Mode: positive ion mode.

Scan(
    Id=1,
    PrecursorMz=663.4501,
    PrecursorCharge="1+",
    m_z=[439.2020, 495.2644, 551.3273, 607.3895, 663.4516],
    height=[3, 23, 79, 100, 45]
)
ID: Precursor loses C4H8 to 607.3895. [M+H]+ of C42H63O4P, probably Tris(2,4-di-tert-butylphenyl)phosphate, CC(C)(C)c1ccc(OP(=O)(Oc2ccc(C(C)(C)C)cc2C(C)(C)C)Oc2ccc(C(C)(C)C)cc2C(C)(C)C)c(C(C)(C)C)c1. Class: Organic phosphoric acids and derivatives. Estimated probability 0.78. Eluted at 61.4 min.
Structure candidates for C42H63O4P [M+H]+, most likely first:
  Tris(2,4-di-tert-butylphenyl)phosphate, CC(C)(C)c1ccc(OP(=O)(Oc2ccc(C(C)(C)C)cc2C(C)(C)C)Oc2ccc(C(C)(C)C)cc2C(C)(C)C)c(C(C)(C)C)c1 (0.78)
  other (0.22)

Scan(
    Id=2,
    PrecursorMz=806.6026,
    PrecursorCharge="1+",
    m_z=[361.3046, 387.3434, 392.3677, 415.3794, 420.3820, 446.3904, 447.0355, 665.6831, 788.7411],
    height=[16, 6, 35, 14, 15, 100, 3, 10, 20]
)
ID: Best ion formula, uncertain: C47H85NO7P+. Eluted at 62.0 min.

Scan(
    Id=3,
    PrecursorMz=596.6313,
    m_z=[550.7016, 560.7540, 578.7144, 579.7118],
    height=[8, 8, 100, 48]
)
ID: Best ion formula, uncertain: C39H82NO2+. Eluted at 61.8 min.

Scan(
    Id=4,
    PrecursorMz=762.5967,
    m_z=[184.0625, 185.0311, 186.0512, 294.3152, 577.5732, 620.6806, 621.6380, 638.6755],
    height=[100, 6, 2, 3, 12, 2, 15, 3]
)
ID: Best ion formula, uncertain: C42H85NO8P+. Some main peaks are unassigned, so the spectrum may be mixed. Eluted at 60.7 min.

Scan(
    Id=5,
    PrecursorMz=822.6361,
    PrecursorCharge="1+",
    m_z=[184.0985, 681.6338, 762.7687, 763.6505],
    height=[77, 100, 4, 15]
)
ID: Best ion formula, uncertain: C48H89NO7P+. A better scan would help confirm this. Eluted at 60.1 min.

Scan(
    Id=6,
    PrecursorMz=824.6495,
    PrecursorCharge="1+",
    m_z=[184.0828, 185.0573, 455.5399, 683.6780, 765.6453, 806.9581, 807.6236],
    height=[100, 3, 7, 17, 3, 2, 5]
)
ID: The ion is C48H91NO7P+. A better scan would help confirm this. Eluted at 60.2 min.

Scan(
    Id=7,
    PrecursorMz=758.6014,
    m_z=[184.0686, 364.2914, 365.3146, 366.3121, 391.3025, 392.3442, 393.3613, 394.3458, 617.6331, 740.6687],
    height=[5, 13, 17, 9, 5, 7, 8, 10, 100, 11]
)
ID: Best ion formula, uncertain: C43H85NO7P+. A better scan would help confirm this. Eluted at 61.9 min.

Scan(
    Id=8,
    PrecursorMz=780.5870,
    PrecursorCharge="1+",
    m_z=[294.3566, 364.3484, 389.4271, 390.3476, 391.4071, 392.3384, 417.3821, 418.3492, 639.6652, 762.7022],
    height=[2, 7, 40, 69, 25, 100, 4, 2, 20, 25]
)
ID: Likely the lipid PE 40:3 (C45H84NO8P, [M+H-H2O]+). Estimated probability 0.77. Eluted at 60.8 min.

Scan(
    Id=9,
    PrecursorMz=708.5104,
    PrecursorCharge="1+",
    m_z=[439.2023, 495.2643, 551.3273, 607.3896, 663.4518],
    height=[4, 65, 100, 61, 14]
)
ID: Precursor loses C2H7N to 663.4518. Ranked ion formulas (unconfirmed): C51H66NO+ (score 0.19, explains 100%). Eluted at 59.8 min.

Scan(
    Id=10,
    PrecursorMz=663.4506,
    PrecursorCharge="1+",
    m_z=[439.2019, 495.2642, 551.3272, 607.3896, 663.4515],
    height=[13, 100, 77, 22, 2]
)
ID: Precursor loses C4H8 to 607.3896. Fragment formulas: 551.3272 C34H48O4P+, 495.2642 C30H40O4P+. [M+H]+ of C42H63O4P; probably Tris(2,4-di-tert-butylphenyl)phosphate, CC(C)(C)c1ccc(OP(=O)(Oc2ccc(C(C)(C)C)cc2C(C)(C)C)Oc2ccc(C(C)(C)C)cc2C(C)(C)C)c(C(C)(C)C)c1 or a near isomer. Class: Organic phosphoric acids and derivatives. Estimated probability 0.75. Eluted at 60.3 min.
Structure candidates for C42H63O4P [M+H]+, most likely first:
  Tris(2,4-di-tert-butylphenyl)phosphate, CC(C)(C)c1ccc(OP(=O)(Oc2ccc(C(C)(C)C)cc2C(C)(C)C)Oc2ccc(C(C)(C)C)cc2C(C)(C)C)c(C(C)(C)C)c1 (0.40)
  tris(3,5-ditert-butylphenyl) phosphate, CC(C)(C)c1cc(OP(=O)(Oc2cc(C(C)(C)C)cc(C(C)(C)C)c2)Oc2cc(C(C)(C)C)cc(C(C)(C)C)c2)cc(C(C)(C)C)c1 (0.04)
  other (0.56)

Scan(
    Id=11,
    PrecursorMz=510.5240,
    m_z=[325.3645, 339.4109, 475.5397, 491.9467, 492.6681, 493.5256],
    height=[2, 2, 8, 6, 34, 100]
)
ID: Best ion formula, uncertain: C33H68NO2+. A better scan would help confirm this. Eluted at 60.5 min.

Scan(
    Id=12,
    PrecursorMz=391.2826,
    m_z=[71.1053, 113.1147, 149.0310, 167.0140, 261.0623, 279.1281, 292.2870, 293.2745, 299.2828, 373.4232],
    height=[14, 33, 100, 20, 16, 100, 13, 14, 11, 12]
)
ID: The ion is C24H39O4+. A better scan would help confirm this. Eluted at 60.6 min.

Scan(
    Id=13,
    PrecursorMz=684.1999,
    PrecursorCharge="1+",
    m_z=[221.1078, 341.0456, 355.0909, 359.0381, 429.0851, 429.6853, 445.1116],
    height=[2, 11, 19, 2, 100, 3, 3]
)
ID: Reads as siloxane background ion. A better scan would help confirm this. Estimated probability 0.93. Eluted at 62.0 min.

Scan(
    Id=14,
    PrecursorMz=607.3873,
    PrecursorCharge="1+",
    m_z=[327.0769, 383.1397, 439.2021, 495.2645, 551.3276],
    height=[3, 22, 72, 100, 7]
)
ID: Ion C38H56O4P+, likely [M+H]+ of C38H55O4P; structure open. Class: Organic phosphoric acids and derivatives. Estimated probability 0.88. Eluted at 60.3 min.
Structure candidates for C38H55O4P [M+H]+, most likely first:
  CC(C)(C)c1ccc(OP(=O)(Oc2ccc(C(C)(C)C)cc2C(C)(C)C)Oc2ccc(C(C)(C)C)cc2C(C)(C)C)cc1 (in silico) (0.16)
  (2-tert-butylphenyl) bis(2,4-ditert-butylphenyl) phosphate, CC(C)(C)c1ccc(OP(=O)(Oc2ccccc2C(C)(C)C)Oc2ccc(C(C)(C)C)cc2C(C)(C)C)c(C(C)(C)C)c1 (0.04)
  other (0.80)

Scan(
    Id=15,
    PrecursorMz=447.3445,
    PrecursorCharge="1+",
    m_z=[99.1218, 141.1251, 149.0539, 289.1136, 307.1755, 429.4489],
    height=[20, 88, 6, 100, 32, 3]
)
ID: Best ion formula, uncertain: C28H47O4+. Some main peaks are unassigned, so the spectrum may be mixed. Eluted at 60.4 min.

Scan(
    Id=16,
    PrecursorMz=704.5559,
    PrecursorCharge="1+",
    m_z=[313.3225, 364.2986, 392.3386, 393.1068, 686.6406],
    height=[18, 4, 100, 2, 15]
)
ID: The ion is C39H79NO7P+. Class: Glycerophospholipids. A better scan would help confirm this. Estimated probability 0.92. Eluted at 60.9 min.

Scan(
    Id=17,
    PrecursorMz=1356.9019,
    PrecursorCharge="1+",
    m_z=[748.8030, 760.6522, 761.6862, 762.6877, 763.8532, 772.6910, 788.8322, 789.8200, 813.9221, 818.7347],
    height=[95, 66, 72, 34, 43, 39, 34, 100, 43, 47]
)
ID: Best ion formula, uncertain: C68H130N3O23+. This ion alone may not settle the call. Some main peaks are unassigned, so the spectrum may be mixed. Eluted at 61.5 min.

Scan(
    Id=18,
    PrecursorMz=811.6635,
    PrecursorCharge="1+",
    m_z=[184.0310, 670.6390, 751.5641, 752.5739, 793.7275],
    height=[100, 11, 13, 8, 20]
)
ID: Likely the lipid SM 42:3;O2 (C47H91N2O6P, [M+H]+). A better scan would help confirm this. Estimated probability 0.86. Eluted at 60.1 min.

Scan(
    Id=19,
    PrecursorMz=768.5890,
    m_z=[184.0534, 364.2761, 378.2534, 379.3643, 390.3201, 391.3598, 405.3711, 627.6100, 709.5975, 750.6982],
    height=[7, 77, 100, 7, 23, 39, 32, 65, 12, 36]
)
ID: Best ion formula, uncertain: C44H83NO7P+. Class: Glycerophospholipids. A better scan would help confirm this. Estimated probability 0.82. Eluted at 61.1 min.

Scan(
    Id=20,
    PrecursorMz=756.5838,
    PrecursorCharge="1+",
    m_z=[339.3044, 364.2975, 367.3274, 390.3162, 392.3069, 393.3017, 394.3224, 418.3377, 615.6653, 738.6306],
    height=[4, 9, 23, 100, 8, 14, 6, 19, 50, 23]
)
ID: Best ion formula, uncertain: C43H83NO7P+. A better scan would help confirm this. Eluted at 61.3 min.

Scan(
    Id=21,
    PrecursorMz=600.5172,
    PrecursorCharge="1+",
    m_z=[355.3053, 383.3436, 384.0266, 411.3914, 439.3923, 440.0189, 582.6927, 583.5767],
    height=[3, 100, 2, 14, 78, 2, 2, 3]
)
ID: The ion is C35H70NO6+. A better scan would help confirm this. Some main peaks are unassigned, so the spectrum may be mixed. Eluted at 60.8 min.

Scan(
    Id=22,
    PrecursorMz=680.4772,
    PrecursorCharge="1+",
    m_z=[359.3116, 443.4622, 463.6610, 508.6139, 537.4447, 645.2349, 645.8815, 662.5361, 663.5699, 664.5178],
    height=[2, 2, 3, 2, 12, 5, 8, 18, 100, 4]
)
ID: The ion is C42H67NO4P+. This ion alone may not settle the call. Some main peaks are unassigned, so the spectrum may be mixed. Eluted at 60.3 min.

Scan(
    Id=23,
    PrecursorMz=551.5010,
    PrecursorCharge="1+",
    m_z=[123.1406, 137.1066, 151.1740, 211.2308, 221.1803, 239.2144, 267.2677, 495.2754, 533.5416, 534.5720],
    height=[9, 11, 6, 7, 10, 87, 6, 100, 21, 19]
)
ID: The ion is C35H67O4+. A better scan would help confirm this. Eluted at 62.0 min.

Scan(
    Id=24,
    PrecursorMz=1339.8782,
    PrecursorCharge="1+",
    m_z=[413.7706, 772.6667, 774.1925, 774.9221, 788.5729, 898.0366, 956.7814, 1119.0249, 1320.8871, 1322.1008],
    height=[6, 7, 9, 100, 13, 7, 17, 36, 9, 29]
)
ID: Best ion formula, uncertain: C68H127N2O23+. This ion alone may not settle the call. Some main peaks are unassigned, so the spectrum may be mixed. Eluted at 61.4 min.

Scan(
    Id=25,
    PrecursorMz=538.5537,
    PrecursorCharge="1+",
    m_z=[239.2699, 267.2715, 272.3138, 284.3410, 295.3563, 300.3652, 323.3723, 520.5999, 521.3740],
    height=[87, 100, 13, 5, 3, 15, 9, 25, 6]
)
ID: The ion is C35H72NO2+. A better scan would help confirm this. Some main peaks are unassigned, so the spectrum may be mixed. Eluted at 60.9 min.

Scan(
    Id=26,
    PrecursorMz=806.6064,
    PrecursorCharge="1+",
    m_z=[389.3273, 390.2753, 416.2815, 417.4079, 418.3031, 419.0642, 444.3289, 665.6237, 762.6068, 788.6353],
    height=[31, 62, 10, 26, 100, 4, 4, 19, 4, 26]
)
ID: Best ion formula, uncertain: C47H85NO7P+. Class: Glycerophospholipids. A better scan would help confirm this. Estimated probability 0.90. Eluted at 61.0 min.

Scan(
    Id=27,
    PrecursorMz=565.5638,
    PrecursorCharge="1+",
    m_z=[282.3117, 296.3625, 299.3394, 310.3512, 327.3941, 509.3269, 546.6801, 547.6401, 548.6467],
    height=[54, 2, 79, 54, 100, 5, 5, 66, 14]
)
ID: The ion is C36H73N2O2+. A better scan would help confirm this. Eluted at 61.2 min.

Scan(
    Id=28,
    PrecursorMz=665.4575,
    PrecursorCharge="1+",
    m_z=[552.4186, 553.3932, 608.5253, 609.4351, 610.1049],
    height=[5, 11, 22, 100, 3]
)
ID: The ion is C42H64O4P+. The selected precursor is its M+2 isotope peak. Eluted at 60.3 min.

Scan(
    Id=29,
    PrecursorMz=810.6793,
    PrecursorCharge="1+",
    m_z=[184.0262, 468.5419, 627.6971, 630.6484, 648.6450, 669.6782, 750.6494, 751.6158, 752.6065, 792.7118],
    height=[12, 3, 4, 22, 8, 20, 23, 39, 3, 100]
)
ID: Best ion formula, uncertain: C48H92NO8+. A better scan would help confirm this. Some main peaks are unassigned, so the spectrum may be mixed. Eluted at 62.2 min.

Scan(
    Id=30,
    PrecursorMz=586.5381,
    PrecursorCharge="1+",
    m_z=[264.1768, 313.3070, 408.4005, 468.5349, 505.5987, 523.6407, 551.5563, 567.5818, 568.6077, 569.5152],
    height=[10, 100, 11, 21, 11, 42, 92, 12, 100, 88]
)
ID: Best ion formula, uncertain: C35H72NO5+. A better scan would help confirm this. Eluted at 62.0 min.

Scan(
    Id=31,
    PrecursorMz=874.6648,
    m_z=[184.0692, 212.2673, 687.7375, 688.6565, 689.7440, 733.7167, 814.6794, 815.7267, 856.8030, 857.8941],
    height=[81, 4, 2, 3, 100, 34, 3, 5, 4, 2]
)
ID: Best ion formula, uncertain: C52H93NO7P+. Eluted at 61.2 min.

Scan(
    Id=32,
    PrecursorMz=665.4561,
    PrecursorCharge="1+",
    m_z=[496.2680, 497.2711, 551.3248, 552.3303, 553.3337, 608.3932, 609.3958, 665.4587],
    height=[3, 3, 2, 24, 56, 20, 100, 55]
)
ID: Precursor loses C4H8 to 609.3958. Best ion formula, uncertain: C42H64O4P+. The selected precursor is its M+2 isotope peak. Eluted at 61.4 min.

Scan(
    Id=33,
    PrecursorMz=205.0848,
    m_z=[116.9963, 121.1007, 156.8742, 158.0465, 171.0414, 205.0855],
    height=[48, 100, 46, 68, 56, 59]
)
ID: Best ion formula, uncertain: C12H13O3+. Eluted at 60.3 min.

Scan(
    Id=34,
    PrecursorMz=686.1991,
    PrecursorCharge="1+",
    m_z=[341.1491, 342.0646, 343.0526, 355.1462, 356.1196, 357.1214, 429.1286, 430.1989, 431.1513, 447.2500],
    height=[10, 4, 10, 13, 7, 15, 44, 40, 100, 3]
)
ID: Reads as siloxane background ion. A better scan would help confirm this. Estimated probability 0.93. Eluted at 62.0 min.

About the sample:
Sample origin: Homo sapiens
Acquired on: LTQ Orbitrap Velos
Preparation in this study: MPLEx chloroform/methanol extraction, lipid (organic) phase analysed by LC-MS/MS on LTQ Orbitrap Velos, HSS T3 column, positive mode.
Sample metadata: treatment: mock infection; extract: MPLEx chloroform phase (lipids); method: lipidomics, positive mode, HSS T3 column, LTQ Orbitrap Velos; material: primary human microvascular endothelial cells; time: 0 h
Study: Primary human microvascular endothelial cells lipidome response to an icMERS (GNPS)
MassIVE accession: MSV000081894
